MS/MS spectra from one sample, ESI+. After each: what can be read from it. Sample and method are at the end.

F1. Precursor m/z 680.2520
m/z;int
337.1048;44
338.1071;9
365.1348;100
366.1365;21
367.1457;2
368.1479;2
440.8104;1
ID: Candidate ion formulas, none certain: C30H43NNaO15+ (96% of fragment height). Observed at 7.9 min.

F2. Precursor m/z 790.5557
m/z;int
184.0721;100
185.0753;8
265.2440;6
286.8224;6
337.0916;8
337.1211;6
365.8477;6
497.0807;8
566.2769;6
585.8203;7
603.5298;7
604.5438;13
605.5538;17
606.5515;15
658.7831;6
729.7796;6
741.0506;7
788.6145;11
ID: Ion C42H81NO10P+, likely [M+H]+ of C42H80NO10P; structure open. Class: Glycerophospholipids. Observed at 8.0 min.
Annotated peaks: 184.0721: C5H15NO4P+; 603.5298: C39H71O4+; 604.5438: C35H75NO4P+

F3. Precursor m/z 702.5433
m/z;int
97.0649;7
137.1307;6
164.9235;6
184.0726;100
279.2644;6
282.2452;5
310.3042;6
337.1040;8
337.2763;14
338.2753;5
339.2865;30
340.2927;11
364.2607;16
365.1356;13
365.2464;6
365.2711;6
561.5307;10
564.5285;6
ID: Ion formula probably C39H77NO7P+. Class: Glycerophospholipids. A better scan would help confirm this. Observed at 8.4 min.
Annotated peaks: 97.0649: C6H9O+; 184.0726: C5H15NO4P+; 337.2763: C24H35N+•; 365.2464: C25H33O2+

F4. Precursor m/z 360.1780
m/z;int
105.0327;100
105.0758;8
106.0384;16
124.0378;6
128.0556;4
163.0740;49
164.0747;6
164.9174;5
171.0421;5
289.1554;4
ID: Ion formula probably C20H26NO5+. Observed at 8.5 min.
Structure candidates for C20H22O5 [M+NH4]+, most likely first: Di(propylene glycol) dibenzoate, CC(COCC(C)OC(=O)c1ccccc1)OC(=O)c1ccccc1 0.29; 2-(2-benzoyloxypropoxy)propyl benzoate, CC(COC(=O)c1ccccc1)OCC(C)OC(=O)c1ccccc1 0.19; 2-(1-benzoyloxypropan-2-yloxy)propyl benzoate, CC(COC(=O)c1ccccc1)OC(C)COC(=O)c1ccccc1 0.06; 3-(3-benzoyloxypropoxy)propyl benzoate, O=C(OCCCOCCCOC(=O)c1ccccc1)c1ccccc1 0.04; not listed 0.42
Annotated peaks: 105.0327: C7H5O+; 163.0740: C10H11O2+

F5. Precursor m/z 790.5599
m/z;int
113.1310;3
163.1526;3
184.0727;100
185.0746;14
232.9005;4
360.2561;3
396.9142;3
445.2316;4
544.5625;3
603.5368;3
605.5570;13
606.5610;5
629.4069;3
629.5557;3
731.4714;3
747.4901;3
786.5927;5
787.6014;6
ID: Ion formula probably C42H81NO10P+. Class: Glycerophospholipids. A better scan would help confirm this. Observed at 8.9 min.
Annotated peaks: 184.0727: C5H15NO4P+; 445.2316: C22H38O7P+

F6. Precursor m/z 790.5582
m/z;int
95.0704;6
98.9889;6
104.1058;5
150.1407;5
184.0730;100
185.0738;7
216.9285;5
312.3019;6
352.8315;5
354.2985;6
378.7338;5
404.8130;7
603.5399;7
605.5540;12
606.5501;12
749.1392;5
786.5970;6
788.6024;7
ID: Ion C42H81NO10P+, likely [M+H]+ of C42H80NO10P; structure open. Class: Glycerophospholipids. Observed at 8.9 min.
Annotated peaks: 104.1058: C5H14NO+; 184.0730: C5H15NO4P+; 354.2985: C21H40NO3+

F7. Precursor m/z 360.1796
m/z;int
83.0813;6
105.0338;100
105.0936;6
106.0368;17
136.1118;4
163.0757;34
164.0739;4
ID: Ion formula probably C20H26NO5+. Observed at 9.0 min.
Structure candidates for C20H22O5 [M+NH4]+, most likely first: Di(propylene glycol) dibenzoate, CC(COCC(C)OC(=O)c1ccccc1)OC(=O)c1ccccc1 0.29; 2-(2-benzoyloxypropoxy)propyl benzoate, CC(COC(=O)c1ccccc1)OCC(C)OC(=O)c1ccccc1 0.19; 2-(1-benzoyloxypropan-2-yloxy)propyl benzoate, CC(COC(=O)c1ccccc1)OC(C)COC(=O)c1ccccc1 0.06; 3-(3-benzoyloxypropoxy)propyl benzoate, O=C(OCCCOCCCOC(=O)c1ccccc1)c1ccccc1 0.04; not listed 0.42
Annotated peaks: 105.0338: C7H5O+; 163.0757: C10H11O2+

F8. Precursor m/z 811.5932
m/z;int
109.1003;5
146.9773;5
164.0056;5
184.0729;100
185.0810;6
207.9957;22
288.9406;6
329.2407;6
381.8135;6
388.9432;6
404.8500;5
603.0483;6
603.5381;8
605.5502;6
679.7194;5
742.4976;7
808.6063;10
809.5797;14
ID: Ion formula probably C45H84N2O8P+. Observed at 9.0 min.
Annotated peaks: 109.1003: C8H13+; 184.0729: C5H15NO4P+; 185.0810: C9H13O4+

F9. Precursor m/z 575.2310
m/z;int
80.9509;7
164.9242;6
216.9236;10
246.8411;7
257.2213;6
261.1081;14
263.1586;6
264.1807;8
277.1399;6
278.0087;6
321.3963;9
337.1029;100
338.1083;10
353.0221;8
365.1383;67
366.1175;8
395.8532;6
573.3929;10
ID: Ion formula probably C31H35N4O5S+. Observed at 9.1 min.
Annotated peaks: 263.1586: C11H23N2O5+; 337.1029: C24H17S+; 353.0221: C17H9N2O5S+

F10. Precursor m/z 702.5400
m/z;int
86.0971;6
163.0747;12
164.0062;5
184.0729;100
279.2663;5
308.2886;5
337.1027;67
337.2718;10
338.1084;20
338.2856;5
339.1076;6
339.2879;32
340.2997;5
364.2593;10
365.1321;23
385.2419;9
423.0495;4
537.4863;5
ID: Ion formula probably C39H77NO7P+. Class: Glycerophospholipids. Observed at 9.3 min.
Annotated peaks: 86.0971: C5H12N+; 163.0747: C10H11O2+; 184.0729: C5H15NO4P+; 279.2663: C19H35O+; 337.2718: C21H37O3+; 339.2879: C21H39O3+; 340.2997: C24H38N+; 364.2593: C18H39NO4P+; 537.4863: C34H65O4+

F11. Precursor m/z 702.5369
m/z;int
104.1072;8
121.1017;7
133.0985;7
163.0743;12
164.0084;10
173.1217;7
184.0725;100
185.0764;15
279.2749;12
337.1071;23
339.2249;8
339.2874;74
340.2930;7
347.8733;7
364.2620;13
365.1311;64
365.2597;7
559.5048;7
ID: Ion formula probably C39H77NO7P+. A better scan would help confirm this. Observed at 9.4 min.
Annotated peaks: 104.1072: C5H14NO+; 121.1017: C9H13+; 163.0743: C10H11O2+; 184.0725: C5H15NO4P+; 339.2874: C21H39O3+; 364.2620: C25H34NO+; 559.5048: C37H67O3+

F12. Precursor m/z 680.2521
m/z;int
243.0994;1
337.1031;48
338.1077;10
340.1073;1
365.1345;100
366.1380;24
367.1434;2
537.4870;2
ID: Candidate ion formulas, none certain: C30H43NNaO15+ (95% of fragment height). Observed at 9.5 min.

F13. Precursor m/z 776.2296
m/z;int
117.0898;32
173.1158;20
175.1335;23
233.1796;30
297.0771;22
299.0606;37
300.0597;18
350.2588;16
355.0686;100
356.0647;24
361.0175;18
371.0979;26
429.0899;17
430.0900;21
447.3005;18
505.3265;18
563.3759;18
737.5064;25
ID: Reads as siloxane background ion. A better scan would help confirm this. Observed at 10.6 min.

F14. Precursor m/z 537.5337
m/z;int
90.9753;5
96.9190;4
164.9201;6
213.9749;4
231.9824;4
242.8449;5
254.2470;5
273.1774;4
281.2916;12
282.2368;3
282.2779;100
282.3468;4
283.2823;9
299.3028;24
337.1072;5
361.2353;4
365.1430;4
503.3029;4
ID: Ion C34H69N2O2+, likely [M+H]+ of C34H68N2O2; structure open. A better scan would help confirm this. Observed at 10.6 min.
Structure candidates for C34H68N2O2 [M+H]+, most likely first: N-[2-(hexadecanoylamino)ethyl]hexadecanamide, CCCCCCCCCCCCCCCC(=O)NCCNC(=O)CCCCCCCCCCCCCCC 0.26; 2-hexyl-N-[2-(2-hexyldecanoylamino)ethyl]decanamide, CCCCCCCCC(CCCCCC)C(=O)NCCNC(=O)C(CCCCCC)CCCCCCCC 0.04; not listed 0.70
Annotated peaks: 254.2470: C16H32NO+; 282.2779: C18H36NO+

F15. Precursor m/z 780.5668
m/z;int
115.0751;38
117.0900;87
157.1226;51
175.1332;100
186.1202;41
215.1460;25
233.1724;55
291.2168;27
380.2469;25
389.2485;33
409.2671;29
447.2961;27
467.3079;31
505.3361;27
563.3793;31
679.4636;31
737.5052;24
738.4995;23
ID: Small ions: 157.1226 C9H17O2+, 115.0751 C6H11O2+. Observed at 10.7 min.

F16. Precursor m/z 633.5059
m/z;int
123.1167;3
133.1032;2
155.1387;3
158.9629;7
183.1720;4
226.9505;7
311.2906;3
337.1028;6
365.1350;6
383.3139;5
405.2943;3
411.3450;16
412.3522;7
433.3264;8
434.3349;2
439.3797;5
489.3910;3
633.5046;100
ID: Ion formula probably C37H70NaO6+. Observed at 11.1 min.
Annotated peaks: 123.1167: C9H15+; 405.2943: C23H42NaO4+; 433.3264: C25H46NaO4+; 489.3910: C29H54NaO4+; 633.5046: C37H70NaO6+ (precursor)

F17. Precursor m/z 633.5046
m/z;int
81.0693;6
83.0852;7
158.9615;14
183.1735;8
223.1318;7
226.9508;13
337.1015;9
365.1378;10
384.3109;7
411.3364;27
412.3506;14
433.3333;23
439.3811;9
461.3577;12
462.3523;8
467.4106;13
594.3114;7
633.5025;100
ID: The ion is C37H70NaO6+. This ion alone may not settle the call. Observed at 11.1 min.

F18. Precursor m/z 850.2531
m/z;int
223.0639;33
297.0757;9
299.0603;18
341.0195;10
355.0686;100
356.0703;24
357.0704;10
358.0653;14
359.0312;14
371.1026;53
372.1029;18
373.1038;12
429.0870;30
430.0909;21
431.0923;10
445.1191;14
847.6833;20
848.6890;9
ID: Reads as siloxane background ion. Observed at 11.2 min.

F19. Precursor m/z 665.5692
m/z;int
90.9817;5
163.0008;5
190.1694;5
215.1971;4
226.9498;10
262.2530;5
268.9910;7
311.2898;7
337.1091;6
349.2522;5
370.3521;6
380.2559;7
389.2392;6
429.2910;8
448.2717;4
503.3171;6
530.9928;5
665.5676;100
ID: Ion formula probably C41H77O6+. This ion alone may not settle the call. Observed at 11.9 min.

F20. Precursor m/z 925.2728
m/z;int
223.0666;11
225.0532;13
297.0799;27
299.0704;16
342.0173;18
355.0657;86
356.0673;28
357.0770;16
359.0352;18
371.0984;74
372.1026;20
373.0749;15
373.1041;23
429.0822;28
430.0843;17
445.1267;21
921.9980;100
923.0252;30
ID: Reads as siloxane background ion. A better scan would help confirm this. Observed at 12.1 min.

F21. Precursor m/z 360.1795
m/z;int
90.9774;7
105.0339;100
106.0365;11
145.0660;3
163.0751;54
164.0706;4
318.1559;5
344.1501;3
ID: Ion formula probably C20H26NO5+. Observed at 12.7 min.
Structure candidates for C20H22O5 [M+NH4]+, most likely first: Di(propylene glycol) dibenzoate, CC(COCC(C)OC(=O)c1ccccc1)OC(=O)c1ccccc1 0.29; 2-(2-benzoyloxypropoxy)propyl benzoate, CC(COC(=O)c1ccccc1)OCC(C)OC(=O)c1ccccc1 0.19; 2-(1-benzoyloxypropan-2-yloxy)propyl benzoate, CC(COC(=O)c1ccccc1)OC(C)COC(=O)c1ccccc1 0.06; 3-(3-benzoyloxypropoxy)propyl benzoate, O=C(OCCCOCCCOC(=O)c1ccccc1)c1ccccc1 0.04; not listed 0.42
Annotated peaks: 105.0339: C7H5O+; 163.0751: C10H11O2+

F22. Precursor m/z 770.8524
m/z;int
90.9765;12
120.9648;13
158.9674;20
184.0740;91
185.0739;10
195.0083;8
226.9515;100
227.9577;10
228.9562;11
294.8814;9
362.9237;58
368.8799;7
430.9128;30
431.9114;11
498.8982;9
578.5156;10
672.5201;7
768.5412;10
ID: Probably not a sample metabolite as such: salt cluster ion, C11H7O18F6Na10+. A better scan would help confirm this. Observed at 13.3 min.

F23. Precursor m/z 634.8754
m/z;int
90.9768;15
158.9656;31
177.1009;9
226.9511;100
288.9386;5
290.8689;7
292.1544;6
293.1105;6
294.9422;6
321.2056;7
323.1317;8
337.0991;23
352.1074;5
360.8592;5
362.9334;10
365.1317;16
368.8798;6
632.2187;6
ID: Reads as inorganic or metal-containing ion. A better scan would help confirm this. Observed at 13.3 min.

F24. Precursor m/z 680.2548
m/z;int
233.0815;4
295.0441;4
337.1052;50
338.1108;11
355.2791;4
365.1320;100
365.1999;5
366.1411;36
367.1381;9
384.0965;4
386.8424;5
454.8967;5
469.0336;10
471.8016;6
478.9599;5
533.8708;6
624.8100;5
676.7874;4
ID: Candidate ion formulas, none certain: C36H39N3NaO9+ (68% of fragment height). Observed at 13.9 min.

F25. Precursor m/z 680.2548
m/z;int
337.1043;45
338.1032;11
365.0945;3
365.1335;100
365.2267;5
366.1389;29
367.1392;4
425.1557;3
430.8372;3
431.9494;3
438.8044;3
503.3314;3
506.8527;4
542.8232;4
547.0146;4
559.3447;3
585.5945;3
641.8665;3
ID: Candidate ion formulas, none certain: C36H39N3NaO9+ (65% of fragment height). Observed at 14.0 min.

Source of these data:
Instrument: maXis
Study design: Swab samples from pediatric cystic fibrosis patients were profiled by LC-MS/MS for metabolomics.
Run type: pooled QC
Method: maXis LC-MS/MS
Title: Pediatric CF samples
